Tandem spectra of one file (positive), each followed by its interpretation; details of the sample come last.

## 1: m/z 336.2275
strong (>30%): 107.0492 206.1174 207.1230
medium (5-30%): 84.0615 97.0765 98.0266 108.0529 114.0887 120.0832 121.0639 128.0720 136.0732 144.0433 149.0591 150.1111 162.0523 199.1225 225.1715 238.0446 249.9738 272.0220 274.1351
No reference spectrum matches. No confident formula. Low-mass fragments fit 107.0492 C7H7O+, 97.0765 C5H9N2+. Observed at 2.8 min.

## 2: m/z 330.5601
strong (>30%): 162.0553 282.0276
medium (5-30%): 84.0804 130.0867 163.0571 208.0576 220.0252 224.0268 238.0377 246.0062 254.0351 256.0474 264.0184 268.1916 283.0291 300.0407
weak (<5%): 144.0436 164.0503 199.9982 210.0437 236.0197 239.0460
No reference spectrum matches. No confident formula. Low-mass fragments fit 130.0867 C6H12NO2+, 84.0804 C5H10N+. Observed at 2.8 min.

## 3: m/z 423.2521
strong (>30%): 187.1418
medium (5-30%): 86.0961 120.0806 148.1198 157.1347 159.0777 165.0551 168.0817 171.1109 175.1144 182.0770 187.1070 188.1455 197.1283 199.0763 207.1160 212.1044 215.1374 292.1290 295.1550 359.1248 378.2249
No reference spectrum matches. No confident formula. Low-mass fragments fit 120.0806 C8H10N+, 86.0961 C5H12N+. Observed at 3.0 min.

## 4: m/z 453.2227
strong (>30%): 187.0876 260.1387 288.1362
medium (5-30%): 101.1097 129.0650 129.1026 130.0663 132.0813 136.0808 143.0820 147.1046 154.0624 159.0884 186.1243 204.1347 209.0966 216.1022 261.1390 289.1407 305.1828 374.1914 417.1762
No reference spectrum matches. No confident formula. Low-mass fragments fit 132.0813 C9H10N+, 129.1026 C6H13N2O+, 129.0650 C5H9N2O2+. Observed at 3.0 min.

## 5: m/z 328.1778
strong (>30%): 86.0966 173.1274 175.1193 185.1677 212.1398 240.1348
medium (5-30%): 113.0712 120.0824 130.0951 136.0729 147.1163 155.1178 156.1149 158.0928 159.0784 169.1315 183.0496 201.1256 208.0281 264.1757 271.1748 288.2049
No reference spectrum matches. No confident formula. Low-mass fragments fit 155.1178 C8H15N2O+, 147.1163 C11H15+, 113.0712 C5H9N2O+, 86.0966 C5H12N+. Possible markers: 86.0966 (leucine or isoleucine immonium). Observed at 3.1 min.

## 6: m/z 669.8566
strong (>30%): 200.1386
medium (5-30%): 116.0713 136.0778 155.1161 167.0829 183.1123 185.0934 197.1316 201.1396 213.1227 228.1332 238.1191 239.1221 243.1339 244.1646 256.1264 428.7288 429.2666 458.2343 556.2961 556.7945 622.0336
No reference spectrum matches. No confident formula. Low-mass fragments fit 116.0713 C5H10NO2+. Observed at 3.4 min.

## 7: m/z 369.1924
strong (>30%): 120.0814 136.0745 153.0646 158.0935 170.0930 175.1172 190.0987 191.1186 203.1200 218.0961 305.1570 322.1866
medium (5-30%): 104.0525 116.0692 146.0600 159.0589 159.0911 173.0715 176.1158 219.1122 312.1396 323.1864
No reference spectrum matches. No confident formula. Precursor loses CH2O2 to 323.1864. Low-mass fragments fit 159.0911 C10H11N2+, 120.0814 C8H10N+. Possible markers: 159.0911 (tryptophan immonium), 120.0814 (phenylalanine immonium). Observed at 3.4 min.

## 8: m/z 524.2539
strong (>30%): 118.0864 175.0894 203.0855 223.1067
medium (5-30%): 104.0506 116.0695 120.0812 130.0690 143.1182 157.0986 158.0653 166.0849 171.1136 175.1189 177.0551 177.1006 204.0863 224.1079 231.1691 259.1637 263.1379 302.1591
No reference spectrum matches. No confident formula. Low-mass fragments fit 143.1182 C7H15N2O+, 120.0812 C8H10N+, 118.0864 C5H12NO2+, 116.0695 C5H10NO2+. Possible markers: 120.0812 (phenylalanine immonium). Observed at 3.7 min.

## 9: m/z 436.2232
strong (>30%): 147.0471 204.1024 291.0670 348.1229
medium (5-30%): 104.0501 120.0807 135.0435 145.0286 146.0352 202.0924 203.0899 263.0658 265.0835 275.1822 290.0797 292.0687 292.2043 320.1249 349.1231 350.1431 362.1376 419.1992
Likely formula C25H29N3O4 ([M+H]+, ion C25H30N3O4+). Observed at 3.8 min.
Annotated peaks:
- m/z 104.0501 C7H6N+
- m/z 120.0807 C8H10N+
- m/z 135.0435 C8H7O2+
- m/z 145.0286 C9H5O2+
- m/z 146.0352 C7H4N3O+
- m/z 204.1024 C12H14NO2+
- m/z 265.0835 C15H11N3O2+•
- m/z 290.0797 C18H12NO3+
- m/z 292.2043 C21H26N+
- m/z 348.1229 C21H18NO4+ (C4H12N2 lost)
- m/z 362.1376 C22H20NO4+ (C3H10N2 lost)
Structure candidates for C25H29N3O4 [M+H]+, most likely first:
- Cadabicine, O=C1C=Cc2ccc(O)c(c2)Oc2ccc(cc2)C=CC(=O)NCCCNCCCCN1 (0.18)
- O=C1C=Cc2ccc(cc2)Oc2cc(ccc2O)C=CC(=O)NCCCNCCCCN1 (in silico) (0.08)
- not listed (0.74)

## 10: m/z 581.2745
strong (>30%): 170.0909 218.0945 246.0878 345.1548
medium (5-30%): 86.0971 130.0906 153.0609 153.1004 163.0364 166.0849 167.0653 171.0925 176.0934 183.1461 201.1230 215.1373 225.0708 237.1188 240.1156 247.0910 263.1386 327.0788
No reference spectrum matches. No confident formula. Low-mass fragments fit 86.0971 C5H12N+. Possible markers: 86.0971 (leucine or isoleucine immonium). Observed at 3.8 min.

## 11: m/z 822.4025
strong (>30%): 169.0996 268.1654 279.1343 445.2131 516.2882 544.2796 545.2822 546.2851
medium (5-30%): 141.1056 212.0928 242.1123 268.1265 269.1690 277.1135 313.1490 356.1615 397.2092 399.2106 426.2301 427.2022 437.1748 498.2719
Likely formula C41H55N7O11 ([M+H]+, ion C41H56N7O11+). Observed at 4.0 min.
Annotated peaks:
- m/z 212.0928 C11H10N5+
- m/z 242.1123 C10H16N3O4+
- m/z 268.1654 C13H22N3O3+
- m/z 277.1135 C9H17N4O6+
- m/z 544.2796 C32H38N3O5+

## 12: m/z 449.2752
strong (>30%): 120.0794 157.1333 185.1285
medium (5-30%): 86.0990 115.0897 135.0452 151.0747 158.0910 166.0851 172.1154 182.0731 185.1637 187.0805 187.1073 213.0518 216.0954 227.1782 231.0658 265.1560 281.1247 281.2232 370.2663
Ion formula probably C23H37N4O5+. Observed at 4.0 min.
Annotated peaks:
- m/z 151.0747 C9H11O2+
- m/z 157.1333 C8H17N2O+
- m/z 185.1285 C9H17N2O2+
- m/z 185.1637 C10H21N2O+
- m/z 187.1073 C8H15N2O3+
- m/z 227.1782 C17H23+
- m/z 281.1247 C12H17N4O4+
- m/z 281.2232 C16H29N2O2+

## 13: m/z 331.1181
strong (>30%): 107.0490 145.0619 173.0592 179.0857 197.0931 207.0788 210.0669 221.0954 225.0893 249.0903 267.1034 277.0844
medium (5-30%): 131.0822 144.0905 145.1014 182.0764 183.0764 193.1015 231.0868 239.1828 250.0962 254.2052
The ion is C18H19O6+. This scan alone may not settle the call. Observed at 4.1 min.

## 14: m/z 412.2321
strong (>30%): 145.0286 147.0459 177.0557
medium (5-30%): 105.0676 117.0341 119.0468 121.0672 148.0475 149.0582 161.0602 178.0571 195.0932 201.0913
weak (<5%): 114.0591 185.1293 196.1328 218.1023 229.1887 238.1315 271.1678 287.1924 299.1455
Ion formula probably C21H34NO7+. Observed at 4.3 min.

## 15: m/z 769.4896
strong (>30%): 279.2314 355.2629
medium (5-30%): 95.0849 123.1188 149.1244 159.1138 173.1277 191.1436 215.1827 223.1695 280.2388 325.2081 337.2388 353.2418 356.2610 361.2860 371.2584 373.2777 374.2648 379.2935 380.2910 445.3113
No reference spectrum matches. No confident formula. Low-mass fragments fit 95.0849 C7H11+. Observed at 5.3 min.

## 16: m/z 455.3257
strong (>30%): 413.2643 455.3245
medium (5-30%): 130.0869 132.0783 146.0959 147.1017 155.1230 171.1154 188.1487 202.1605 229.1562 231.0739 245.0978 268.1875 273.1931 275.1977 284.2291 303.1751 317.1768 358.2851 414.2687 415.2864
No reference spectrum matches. No confident formula. Low-mass fragments fit 147.1017 C7H15O3+, 146.0959 C10H12N+, 130.0869 C6H12NO2+. Observed at 5.9 min.

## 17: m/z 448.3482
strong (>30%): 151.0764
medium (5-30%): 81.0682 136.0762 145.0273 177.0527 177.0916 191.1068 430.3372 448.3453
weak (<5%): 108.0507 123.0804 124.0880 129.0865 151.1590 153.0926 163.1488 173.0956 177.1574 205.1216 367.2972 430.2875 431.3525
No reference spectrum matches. No confident formula. Precursor loses H2O to 430.3372. Low-mass fragments fit 136.0762 C8H10NO+. Observed at 7.9 min.

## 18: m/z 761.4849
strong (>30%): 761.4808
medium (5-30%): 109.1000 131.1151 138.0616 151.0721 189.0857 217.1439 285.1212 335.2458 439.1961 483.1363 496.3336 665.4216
Likely formula C42H66N4O7 ([M+Na]+, ion C42H66N4NaO7+). This ion alone may not settle the call. Observed at 8.0 min.
Annotated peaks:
- m/z 109.1000 C8H13+
- m/z 151.0721 C7H12NaO2+
- m/z 189.0857 C7H13N2O4+
- m/z 285.1212 C14H18N2NaO3+
- m/z 496.3336 C24H47N3NaO6+
- m/z 665.4216 C36H58N4NaO6+ (C6H8O lost)
- m/z 761.4808 C42H66N4NaO7+ (precursor)

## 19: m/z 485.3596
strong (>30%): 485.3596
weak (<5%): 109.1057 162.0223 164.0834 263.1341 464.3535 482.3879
The ion is C29H50NaO4+. This ion alone may not settle the call. Observed at 8.5 min.

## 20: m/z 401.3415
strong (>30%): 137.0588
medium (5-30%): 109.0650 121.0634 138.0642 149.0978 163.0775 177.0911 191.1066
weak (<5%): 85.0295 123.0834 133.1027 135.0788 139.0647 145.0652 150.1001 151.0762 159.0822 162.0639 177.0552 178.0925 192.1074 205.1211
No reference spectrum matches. Formula candidates: C27H45O2+, score 0.78. Under C27H45O2+: fragment formulas: 191.1066 C12H15O2+, 177.0911 C11H13O2+, 137.0588 C8H9O2+, 109.0650 C7H9O+. Observed at 8.6 min.

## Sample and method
Source: Mus musculus
Instrument: maXis
Preparation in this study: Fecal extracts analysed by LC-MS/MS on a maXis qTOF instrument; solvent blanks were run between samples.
Sample metadata: material: feces; time: before antibiotics; method: maXis qTOF, LC-MS/MS; treatment: antibiotics (ampicillin, vancomycin, neomycin, metronidazole) and bile acid gavage
Study: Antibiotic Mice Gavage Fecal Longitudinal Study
